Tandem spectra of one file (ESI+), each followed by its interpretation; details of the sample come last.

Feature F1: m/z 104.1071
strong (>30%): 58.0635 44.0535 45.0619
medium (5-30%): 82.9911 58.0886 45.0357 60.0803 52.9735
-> The ion is C5H14NO+. A better scan would help confirm this. Much of the strong signal is not assigned to this ion. It comes off at 124 s.

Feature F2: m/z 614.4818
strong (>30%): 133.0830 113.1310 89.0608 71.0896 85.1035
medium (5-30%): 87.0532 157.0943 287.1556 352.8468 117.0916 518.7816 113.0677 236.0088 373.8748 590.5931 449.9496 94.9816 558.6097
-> C31H68NO10+; most likely C31H64O10 as [M+NH4]+. No structure assigned. Much of the strong signal is not assigned to this ion. It comes off at 128 s.

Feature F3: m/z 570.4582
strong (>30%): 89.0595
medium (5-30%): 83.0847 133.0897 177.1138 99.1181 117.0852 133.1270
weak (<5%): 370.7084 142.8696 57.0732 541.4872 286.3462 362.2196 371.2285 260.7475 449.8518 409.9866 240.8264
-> Tentatively CCCCCCCCCCCCCOCCOCCOCCOCCOCCOCCOCCOCCO or a related isomer (C29H60O9, [M+NH4]+). (p = 0.51). It comes off at 129 s.
Assigned peaks: m/z 177.1138 C11H15NO+•; m/z 89.0595 C4H9O2+; m/z 83.0847 C6H11+
Candidates for C29H60O9 [M+NH4]+, with the chance of each: CCCCCCCCCCCCCOCCOCCOCCOCCOCCOCCOCCOCCO 0.10; none of these 0.90

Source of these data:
Preparation in this study: Urine frozen at -80 C; analysed by Q-TOF LC-MS/MS in positive mode; pooled group samples injected at two volumes.
Run type: pooled QC
Method: Q-TOF LC-MS/MS positive mode
Dataset: Metabolomics Workbench ST000329 - GNPS - Minimal change disease and focal segmental sclerosis in urine
MassIVE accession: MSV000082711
